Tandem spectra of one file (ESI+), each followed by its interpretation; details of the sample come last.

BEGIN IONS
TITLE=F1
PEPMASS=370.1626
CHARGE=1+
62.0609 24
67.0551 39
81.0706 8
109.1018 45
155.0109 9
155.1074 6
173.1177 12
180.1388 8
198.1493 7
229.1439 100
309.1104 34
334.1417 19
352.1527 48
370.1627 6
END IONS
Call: Tentatively the lipid LPE 9:1;O (C14H28NO8P, [M+H]+). Confidence 0.94. RT 2.3 min.
Peaks: 62.0609: C2H8NO+ | 67.0551: C5H7+ | 81.0706: C6H9+ | 109.1018: C8H13+ | 155.0109: C3H8O5P+ | 155.1074: C9H15O2+ | 173.1177: C9H17O3+ (C5H12NO5P lost) | 180.1388: C11H18NO+ (C3H11O7P lost) | 198.1493: C11H20NO2+ (C3H9O6P lost) | 229.1439: C12H21O4+ (C2H8NO4P lost) | 309.1104: C12H22O7P+ (C2H7NO lost) | 352.1527: C14H27NO7P+ (H2O lost) | 370.1627: precursor

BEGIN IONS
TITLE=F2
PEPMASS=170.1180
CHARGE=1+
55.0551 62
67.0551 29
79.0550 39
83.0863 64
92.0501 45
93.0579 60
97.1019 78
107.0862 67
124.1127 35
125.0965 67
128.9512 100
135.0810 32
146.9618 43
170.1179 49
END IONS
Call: Ion formula C9H16NO2+; adduct and structure open. Confidence 0.99. RT 2.3 min.
Peaks: 55.0551: C4H7+ (C5H9NO2 lost) | 67.0551: C5H7+ (C4H9NO2 lost) | 79.0550: C6H7+ (C3H9NO2 lost) | 83.0863: C6H11+ (C3H5NO2 lost) | 92.0501: C6H6N+ (C3H10O2 lost) | 93.0579: C6H7N+• | 97.1019: C7H13+ (C2H3NO2 lost) | 107.0862: C8H11+ (CH5NO2 lost) | 124.1127: C8H14N+ (CH2O2 lost) | 125.0965: C8H13O+ (CH3NO lost) | 135.0810: C9H11O+ (H2O + NH3 lost) | 170.1179: precursor

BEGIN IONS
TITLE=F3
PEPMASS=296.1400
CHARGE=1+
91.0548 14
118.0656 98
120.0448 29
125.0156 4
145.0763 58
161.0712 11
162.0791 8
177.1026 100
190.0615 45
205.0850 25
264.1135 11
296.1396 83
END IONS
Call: Tentative formulas, best first: C17H18N3O2+ 0.84. If right, neutral C17H17N3O2, [M+H]+. Assuming C17H18N3O2+: assigned ions: 264.1135 C16H14N3O+, 190.0615 C9H8N3O2+, 177.1026 C10H13N2O+, 161.0712 C9H9N2O+, 145.0763 C9H9N2+, 120.0448 C7H6NO+, 118.0656 C8H8N+, 91.0548 C7H7+. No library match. RT 2.3 min.

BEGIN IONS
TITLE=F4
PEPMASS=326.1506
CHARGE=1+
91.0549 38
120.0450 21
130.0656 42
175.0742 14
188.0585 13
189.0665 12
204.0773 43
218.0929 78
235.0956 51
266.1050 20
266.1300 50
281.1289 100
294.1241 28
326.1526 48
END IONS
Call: Tentative composition C18H20N3O3+. This scan alone may not settle the call. Confidence 0.71. RT 2.3 min.
Peaks: 91.0549: C7H7+ | 120.0450: C7H6NO+ | 130.0656: C9H8N+ (C9H12N2O3 lost) | 175.0742: C9H9N3O+• | 188.0585: C10H8N2O2+• | 189.0665: C10H9N2O2+ (C8H11NO lost) | 204.0773: C10H10N3O2+ (C8H10O lost) | 218.0929: C11H12N3O2+ (C7H8O lost) | 235.0956: C11H13N3O3+• | 266.1300: C16H16N3O+ (C2H4O2 lost) | 281.1289: C17H17N2O2+ (CH3NO lost) | 294.1241: C17H16N3O2+ (CH4O lost) | 326.1526: precursor

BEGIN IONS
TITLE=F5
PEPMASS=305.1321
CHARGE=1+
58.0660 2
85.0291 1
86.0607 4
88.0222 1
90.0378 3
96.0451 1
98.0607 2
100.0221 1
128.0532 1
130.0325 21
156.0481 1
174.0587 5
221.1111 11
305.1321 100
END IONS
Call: Likely formula C16H20N2O2S ([M+H]+, ion C16H21N2O2S+). Confidence 0.80. RT 2.3 min.
Peaks: 58.0660: C3H8N+ | 85.0291: C4H5O2+ | 86.0607: C4H8NO+ | 88.0222: C3H6NS+ | 90.0378: C3H8NS+ | 96.0451: C5H6NO+ | 98.0607: C5H8NO+ | 100.0221: C4H6NS+ | 128.0532: C6H10NS+ (C10H11NO2 lost) | 130.0325: C5H8NOS+ (C11H13NO lost) | 156.0481: C7H10NOS+ (C9H11NO lost) | 174.0587: C7H12NO2S+ (C9H9N lost) | 221.1111: C12H17N2S+ (C4H4O2 lost) | 305.1321: precursor

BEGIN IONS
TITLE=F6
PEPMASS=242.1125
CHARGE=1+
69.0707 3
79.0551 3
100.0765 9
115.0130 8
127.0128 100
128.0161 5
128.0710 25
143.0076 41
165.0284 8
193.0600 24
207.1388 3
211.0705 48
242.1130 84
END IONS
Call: Precursor loses CH5N to 211.0705. Low-mass fragments fit 100.0765 C5H10NO+. No confident formula. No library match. RT 2.3 min.

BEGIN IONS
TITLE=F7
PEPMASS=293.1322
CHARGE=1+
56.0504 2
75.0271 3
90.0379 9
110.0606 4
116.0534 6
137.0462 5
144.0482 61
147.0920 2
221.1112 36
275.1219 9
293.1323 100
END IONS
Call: Tentative composition C15H21N2O2S+. Confidence 0.64. RT 2.4 min.
Peaks: 75.0271: C3H7S+ | 90.0379: C3H8NS+ | 110.0606: C6H8NO+ (C9H13NOS lost) | 116.0534: C5H10NS+ (C10H11NO2 lost) | 144.0482: C6H10NOS+ (C9H11NO lost) | 221.1112: C12H17N2S+ (C3H4O2 lost) | 275.1219: C15H19N2OS+ (H2O lost) | 293.1323: precursor

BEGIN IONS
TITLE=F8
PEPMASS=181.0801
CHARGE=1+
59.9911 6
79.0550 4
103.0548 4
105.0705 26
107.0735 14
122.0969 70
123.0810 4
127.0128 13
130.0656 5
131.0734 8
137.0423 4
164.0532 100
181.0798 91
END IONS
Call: Likely formula C9H12N2S ([M+H]+, ion C9H13N2S+). Class: Benzene and substituted derivatives. Confidence 0.88. RT 2.4 min.
Peaks: 59.9911: CH2NS+ (C8H11N lost) | 105.0705: C8H9+ (CH4N2S lost) | 107.0735: C7H9N+• | 122.0969: C8H12N+ (CHNS lost) | 130.0656: C9H8N+ (H5NS lost) | 164.0532: C9H10NS+ (NH3 lost) | 181.0798: precursor
Possible structures for C9H12N2S [M+H]+ (probability): (2,6-dimethylphenyl)thiourea, Cc1cccc(C)c1NC(N)=S 0.45 | not listed 0.55

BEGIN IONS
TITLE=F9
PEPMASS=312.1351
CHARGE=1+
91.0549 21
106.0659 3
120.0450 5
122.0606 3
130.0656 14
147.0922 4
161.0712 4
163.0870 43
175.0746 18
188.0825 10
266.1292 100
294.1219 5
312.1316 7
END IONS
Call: Likely formula C17H17N3O3 ([M+H]+, ion C17H18N3O3+). This scan alone may not settle the call. Confidence 0.71. RT 2.4 min.
Peaks: 91.0549: C7H7+ | 120.0450: C7H6NO+ (C10H12N2O2 lost) | 130.0656: C9H8N+ (C8H10N2O3 lost) | 147.0922: C9H11N2+ (C8H7NO3 lost) | 163.0870: C9H11N2O+ (C8H7NO2 lost) | 175.0746: C9H9N3O+• | 188.0825: C10H10N3O+ (C7H8O2 lost) | 266.1292: C16H16N3O+ (CH2O2 lost)
Possible structures for C17H17N3O3 [M+H]+ (probability): CC(=NNC(=O)C(=O)NCc1ccccc1)c1ccccc1O (in silico) 0.07 | N-benzyl-N'-[(E)-1-(4-hydroxyphenyl)ethylideneamino]oxamide, CC(=NNC(=O)C(=O)NCc1ccccc1)c1ccc(O)cc1 0.03 | not listed 0.90

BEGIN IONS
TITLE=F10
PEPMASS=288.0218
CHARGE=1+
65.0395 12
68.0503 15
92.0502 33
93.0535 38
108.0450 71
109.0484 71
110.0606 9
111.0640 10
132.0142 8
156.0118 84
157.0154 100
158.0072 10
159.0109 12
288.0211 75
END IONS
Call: Tentative composition C10H11ClN3O3S+. This scan alone may not settle the call. Confidence 0.76. RT 2.4 min.
Peaks: 65.0395: C5H5+ | 68.0503: C4H6N+ | 92.0502: C6H6N+ (C4H5ClN2O3S lost) | 108.0450: C6H6NO+ (C4H5ClN2O2S lost) | 110.0606: C6H8NO+ (C4H3ClN2O2S lost) | 156.0118: C6H6NO2S+ (C4H5ClN2O lost) | 159.0109: C4H5N3O2S+• | 288.0211: precursor

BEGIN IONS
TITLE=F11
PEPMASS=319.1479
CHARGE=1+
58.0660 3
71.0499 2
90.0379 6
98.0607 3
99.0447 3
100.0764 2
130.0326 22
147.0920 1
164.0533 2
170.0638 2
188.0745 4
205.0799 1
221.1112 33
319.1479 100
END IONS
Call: Low-mass fragments fit 100.0764 C5H10NO+, 99.0447 C5H7O2+, 98.0607 C5H8NO+, 71.0499 C4H7O+, 58.0660 C3H8N+. Tentative formulas, best first: C17H23N2O2S+ 0.43. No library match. RT 2.4 min.

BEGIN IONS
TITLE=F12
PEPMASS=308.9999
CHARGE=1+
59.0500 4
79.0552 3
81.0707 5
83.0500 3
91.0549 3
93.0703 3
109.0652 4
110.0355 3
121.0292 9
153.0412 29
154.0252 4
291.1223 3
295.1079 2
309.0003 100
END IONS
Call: Low-mass fragments fit 93.0703 C7H9+, 91.0549 C7H7+, 83.0500 C5H7O+, 81.0707 C6H9+, 79.0552 C6H7+, 59.0500 C3H7O+. No confident formula. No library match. RT 2.4 min.

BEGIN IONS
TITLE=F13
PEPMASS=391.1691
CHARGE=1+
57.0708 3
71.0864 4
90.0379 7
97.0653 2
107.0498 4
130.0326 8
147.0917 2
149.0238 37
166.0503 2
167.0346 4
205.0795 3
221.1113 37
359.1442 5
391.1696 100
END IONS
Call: Precursor loses CH4O to 359.1442. Tentative formulas, best first: C20H27N2O4S+ 0.51. If right, neutral C20H26N2O4S, [M+H]+. Assuming C20H27N2O4S+: peaks explained: 359.1442 C19H23N2O3S+, 221.1113 C12H17N2S+, 167.0346 C8H7O4+, 166.0503 C8H8NO3+, 149.0238 C8H5O3+, 147.0917 C9H11N2+, 130.0326 C5H8NOS+, 107.0498 C7H7O+, 97.0653 C6H9O+, 90.0379 C3H8NS+, 71.0864 C5H11+, 57.0708 C4H9+. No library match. RT 2.4 min.

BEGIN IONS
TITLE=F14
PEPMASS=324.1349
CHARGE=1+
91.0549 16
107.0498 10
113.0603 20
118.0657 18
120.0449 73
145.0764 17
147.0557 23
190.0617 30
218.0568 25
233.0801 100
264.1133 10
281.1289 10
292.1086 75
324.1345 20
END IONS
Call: Ion formula C18H18N3O3+; adduct and structure open. This scan alone may not settle the call. Confidence 0.91. RT 2.4 min.
Peaks: 91.0549: C7H7+ | 107.0498: C7H7O+ | 113.0603: C6H9O2+ | 118.0657: C8H8N+ | 120.0449: C7H6NO+ | 145.0764: C9H9N2+ (C9H9NO3 lost) | 147.0557: C8H7N2O+ (C10H11NO2 lost) | 190.0617: C9H8N3O2+ (C9H10O lost) | 218.0568: C10H8N3O3+ (C8H10 lost) | 233.0801: C11H11N3O3+• | 281.1289: C17H17N2O2+ (HNCO lost) | 292.1086: C17H14N3O2+ (CH4O lost) | 324.1345: precursor

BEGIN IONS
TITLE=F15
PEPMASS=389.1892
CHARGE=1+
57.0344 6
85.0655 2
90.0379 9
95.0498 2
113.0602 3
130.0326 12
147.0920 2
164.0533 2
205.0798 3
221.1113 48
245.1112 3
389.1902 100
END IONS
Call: Likely formula C21H28N2O3S ([M+H]+, ion C21H29N2O3S+). Class: Benzene and substituted derivatives. Confidence 0.84. RT 2.5 min.
Peaks: 57.0344: C3H5O+ | 90.0379: C3H8NS+ | 95.0498: C6H7O+ | 113.0602: C6H9O2+ | 130.0326: C5H8NOS+ | 147.0920: C9H11N2+ | 205.0798: C11H13N2S+ (C10H16O3 lost) | 221.1113: C12H17N2S+ (C9H12O3 lost) | 245.1112: C14H17N2S+ (C7H12O3 lost) | 389.1902: precursor

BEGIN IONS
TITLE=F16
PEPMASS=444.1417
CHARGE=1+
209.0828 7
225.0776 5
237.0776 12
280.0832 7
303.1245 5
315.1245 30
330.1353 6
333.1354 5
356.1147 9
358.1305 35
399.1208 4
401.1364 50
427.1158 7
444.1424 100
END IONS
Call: Likely metal adduct ion. Confidence 0.58. RT 2.5 min.

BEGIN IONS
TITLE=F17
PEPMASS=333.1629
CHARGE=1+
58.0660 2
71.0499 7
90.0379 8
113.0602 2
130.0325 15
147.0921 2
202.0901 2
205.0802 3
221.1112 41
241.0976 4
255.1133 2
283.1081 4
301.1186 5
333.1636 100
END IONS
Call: Tentative formulas, best first: C18H25N2O2S+ 0.86. If right, neutral C18H24N2O2S, [M+H]+. Assuming C18H25N2O2S+: peaks explained: 255.1133 C15H15N2O2+, 241.0976 C14H13N2O2+, 221.1112 C12H17N2S+, 205.0802 C11H13N2S+, 202.0901 C9H16NO2S+, 147.0921 C9H11N2+, 130.0325 C5H8NOS+, 113.0602 C6H9O2+, 90.0379 C3H8NS+, 71.0499 C4H7O+, 58.0660 C3H8N+. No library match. RT 2.5 min.

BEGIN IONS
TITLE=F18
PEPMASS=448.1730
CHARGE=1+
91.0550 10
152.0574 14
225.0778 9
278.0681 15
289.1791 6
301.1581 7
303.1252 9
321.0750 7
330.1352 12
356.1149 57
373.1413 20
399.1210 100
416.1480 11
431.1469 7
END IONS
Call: Precursor loses CH4O to 416.1480. Low-mass fragments fit 91.0550 C7H7+. Tentative formulas, best first: C22H30N3O3S2+ 0.42; C21H26N3O8+ 0.17. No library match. RT 2.5 min.

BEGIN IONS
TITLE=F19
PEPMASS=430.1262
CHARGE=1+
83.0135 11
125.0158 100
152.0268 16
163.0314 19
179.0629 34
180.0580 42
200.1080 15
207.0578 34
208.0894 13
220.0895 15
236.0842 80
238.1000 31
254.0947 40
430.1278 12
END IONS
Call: Likely formula C19H24ClNO8 ([M+H]+, ion C19H25ClNO8+). Confidence 0.80. RT 2.5 min.
Peaks: 83.0135: C4H3O2+ | 125.0158: C7H6Cl+ | 152.0268: C8H7ClN+ | 163.0314: C10H8Cl+ | 179.0629: C11H12Cl+ | 180.0580: C10H11ClN+ | 200.1080: C13H14NO+ | 207.0578: C12H12ClO+ | 208.0894: C12H15ClN+ | 220.0895: C13H15ClN+ | 236.0842: C13H15ClNO+ (C6H10O7 lost) | 238.1000: C13H17ClNO+ (C6H8O7 lost) | 254.0947: C13H17ClNO2+ (C6H8O6 lost) | 430.1278: precursor
Possible structures for C19H24ClNO8 [M+H]+ (probability): CN(OC1OC(C(=O)O)C(O)C(O)C1O)C1(c2ccccc2Cl)CCCCC1=O (in silico) 0.15 | not listed 0.85

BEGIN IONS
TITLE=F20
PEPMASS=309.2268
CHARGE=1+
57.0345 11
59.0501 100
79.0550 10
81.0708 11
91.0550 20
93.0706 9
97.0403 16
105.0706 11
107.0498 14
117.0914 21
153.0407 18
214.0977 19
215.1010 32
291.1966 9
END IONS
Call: Likely formula C15H32O6 ([M+H]+, ion C15H33O6+). Class: Organooxygen compounds. This scan alone may not settle the call. Confidence 0.88. RT 2.5 min.
Peaks: 57.0345: C3H5O+ | 59.0501: C3H7O+ | 79.0550: C6H7+ | 81.0708: C6H9+ | 91.0550: C7H7+ | 93.0706: C7H9+ | 105.0706: C8H9+ | 107.0498: C7H7O+ | 117.0914: C6H13O2+ (C9H20O4 lost) | 153.0407: C4H9O6+ (C11H24 lost)
Possible structures for C15H32O6 [M+H]+ (probability): PPG (5), CC(O)COC(C)COC(C)COC(C)COC(C)CO 0.12 | not listed 0.88

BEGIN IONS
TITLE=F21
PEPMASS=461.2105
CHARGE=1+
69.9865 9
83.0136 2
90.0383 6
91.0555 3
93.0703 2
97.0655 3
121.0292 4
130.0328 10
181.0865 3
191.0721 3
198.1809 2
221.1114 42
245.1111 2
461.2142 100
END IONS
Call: Low-mass fragments fit 97.0655 C6H9O+, 93.0703 C7H9+, 91.0555 C7H7+, 83.0136 C4H3O2+. Tentative formulas, best first: C24H33N2O5S+ 0.38. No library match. RT 2.5 min.

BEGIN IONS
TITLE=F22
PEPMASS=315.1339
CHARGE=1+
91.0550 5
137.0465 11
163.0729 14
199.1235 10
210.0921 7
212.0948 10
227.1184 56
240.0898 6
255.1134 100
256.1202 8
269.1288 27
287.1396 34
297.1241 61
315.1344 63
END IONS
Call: [M+H]+ of C17H18N2O4; a weak lead is C=CC1=C(C)C(=O)NC1=Cc1[nH]c(C=O)c(CCC(=O)O)c1C or something close to it. Class: Tetrapyrroles and derivatives. Confidence 0.51. RT 2.5 min.
Peaks: 91.0550: C7H7+ | 163.0729: C5H11N2O4+ (C12H8 lost) | 199.1235: C13H15N2+ (C4H4O4 lost) | 210.0921: C14H12NO+ (C3H7NO3 lost) | 227.1184: C14H15N2O+ (C3H4O3 lost) | 255.1134: C15H15N2O2+ (C2H4O2 lost) | 269.1288: C16H17N2O2+ (CH2O2 lost) | 287.1396: C16H19N2O3+ (CO lost) | 297.1241: C17H17N2O3+ (H2O lost) | 315.1344: precursor
Possible structures for C17H18N2O4 [M+H]+ (probability): C=CC1=C(C)C(=O)NC1=Cc1[nH]c(C=O)c(CCC(=O)O)c1C 0.41 | C=CC1=C(C)C(=Cc2[nH]c(C=O)c(CCC(=O)O)c2C)NC1=O 0.23 | not listed 0.36

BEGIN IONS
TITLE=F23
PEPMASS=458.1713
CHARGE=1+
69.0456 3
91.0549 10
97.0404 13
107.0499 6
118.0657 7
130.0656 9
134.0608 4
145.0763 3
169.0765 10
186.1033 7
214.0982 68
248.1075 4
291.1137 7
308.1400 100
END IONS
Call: Tentative composition C26H24N3O5+. Confidence 0.64. RT 2.5 min.
Peaks: 91.0549: C7H7+ | 97.0404: C4H5N2O+ | 107.0499: C7H7O+ | 118.0657: C8H8N+ | 130.0656: C9H8N+ | 169.0765: C11H9N2+ | 186.1033: C11H12N3+ | 214.0982: C12H12N3O+ | 248.1075: C17H14NO+ | 291.1137: C18H15N2O2+ (C8H9NO3 lost) | 308.1400: C18H18N3O2+ (C8H6O3 lost)

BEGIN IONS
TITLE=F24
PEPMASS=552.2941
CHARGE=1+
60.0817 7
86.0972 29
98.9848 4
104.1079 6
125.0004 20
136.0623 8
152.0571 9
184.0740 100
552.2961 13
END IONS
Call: Low-mass fragments fit 104.1079 C5H14NO+, 86.0972 C5H12N+, 60.0817 C3H10N+. No confident formula. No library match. RT 2.5 min.

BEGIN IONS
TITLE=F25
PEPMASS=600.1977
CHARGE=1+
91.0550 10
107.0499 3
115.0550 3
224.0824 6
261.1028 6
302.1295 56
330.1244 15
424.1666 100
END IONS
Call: [M+H]+ of C32H29N3O9; a weak lead is O=C(O)C1OC(Oc2c(Cc3ccc(O)cc3)nc3c(Cc4ccccc4)nc(-c4ccc(O)cc4)cn23)C(O)C(O)C1O or something close to it. Confidence 0.51. RT 2.5 min.
Peaks: 91.0550: C7H7+ | 224.0824: C13H10N3O+ | 261.1028: C17H13N2O+ | 302.1295: C19H16N3O+ | 330.1244: C20H16N3O2+ | 424.1666: C26H22N3O3+ (C6H8O6 lost)
Possible structures for C32H29N3O9 [M+H]+ (probability): O=C(O)C1OC(Oc2c(Cc3ccc(O)cc3)nc3c(Cc4ccccc4)nc(-c4ccc(O)cc4)cn23)C(O)C(O)C1O 0.39 | not listed 0.61

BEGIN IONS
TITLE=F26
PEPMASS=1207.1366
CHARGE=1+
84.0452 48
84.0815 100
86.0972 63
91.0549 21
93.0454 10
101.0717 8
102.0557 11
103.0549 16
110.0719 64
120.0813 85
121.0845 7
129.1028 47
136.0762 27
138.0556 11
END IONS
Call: Low-mass fragments fit 138.0556 C7H8NO2+, 120.0813 C8H10N+, 110.0719 C5H8N3+, 103.0549 C8H7+, 102.0557 C4H8NO2+, 101.0717 C4H9N2O+, 93.0454 C5H5N2+, 91.0549 C7H7+, 86.0972 C5H12N+, 84.0815 C5H10N+, 84.0452 C4H6NO+. No confident formula. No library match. RT 2.5 min.

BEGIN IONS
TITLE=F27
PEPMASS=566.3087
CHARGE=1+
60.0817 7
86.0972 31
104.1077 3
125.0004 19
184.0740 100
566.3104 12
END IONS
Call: Tentative composition C24H50NNaO10P+. This ion alone may not settle the call. Confidence 0.67. RT 2.5 min.
Peaks: 60.0817: C3H10N+ | 86.0972: C5H12N+ | 566.3104: precursor

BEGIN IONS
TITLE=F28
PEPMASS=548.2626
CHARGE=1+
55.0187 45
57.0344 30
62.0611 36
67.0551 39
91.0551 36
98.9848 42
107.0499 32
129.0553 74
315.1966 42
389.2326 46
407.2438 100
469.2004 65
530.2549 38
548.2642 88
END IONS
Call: Tentative composition C25H43NO10P+. Confidence 0.75. RT 2.6 min.
Peaks: 55.0187: C3H3O+ | 57.0344: C3H5O+ | 62.0611: C2H8NO+ | 67.0551: C5H7+ | 91.0551: C7H7+ | 98.9848: H4O4P+ | 107.0499: C7H7O+ | 129.0553: C6H9O3+ | 315.1966: C20H27O3+ | 389.2326: C16H38O8P+ (C9H5NO2 lost) | 407.2438: C23H35O6+ (C2H8NO4P lost) | 469.2004: C23H34O8P+ (C2H9NO2 lost) | 530.2549: C25H41NO9P+ (H2O lost) | 548.2642: precursor

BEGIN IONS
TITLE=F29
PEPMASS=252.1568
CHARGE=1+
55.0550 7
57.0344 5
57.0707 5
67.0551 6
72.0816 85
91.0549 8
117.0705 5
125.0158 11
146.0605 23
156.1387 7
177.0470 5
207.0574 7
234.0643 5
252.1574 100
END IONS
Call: Tentative composition C12H23NNaO3+. Confidence 0.53. RT 2.6 min.
Peaks: 55.0550: C4H7+ (C8H16NNaO3 lost) | 57.0344: C3H5O+ (C9H18NNaO2 lost) | 57.0707: C4H9+ (C8H14NNaO3 lost) | 67.0551: C5H7+ (C7H16NNaO3 lost) | 72.0816: C4H10N+ (C8H13NaO3 lost) | 91.0549: C7H7+ (C5H16NNaO3 lost) | 117.0705: C9H9+ (C3H14NNaO3 lost) | 156.1387: C9H18NO+ (C3H5NaO2 lost) | 252.1574: precursor

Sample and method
Organism or sample type: Mus musculus
Mass spectrometer: Q Exactive Plus
Extract: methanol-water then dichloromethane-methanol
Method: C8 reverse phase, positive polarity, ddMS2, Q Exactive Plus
Treatment: influenza A virus infection
Health: influenza
Material: lung tissue
Latitude and longitude as deposited: 35.19 N, 97.44 W
Study: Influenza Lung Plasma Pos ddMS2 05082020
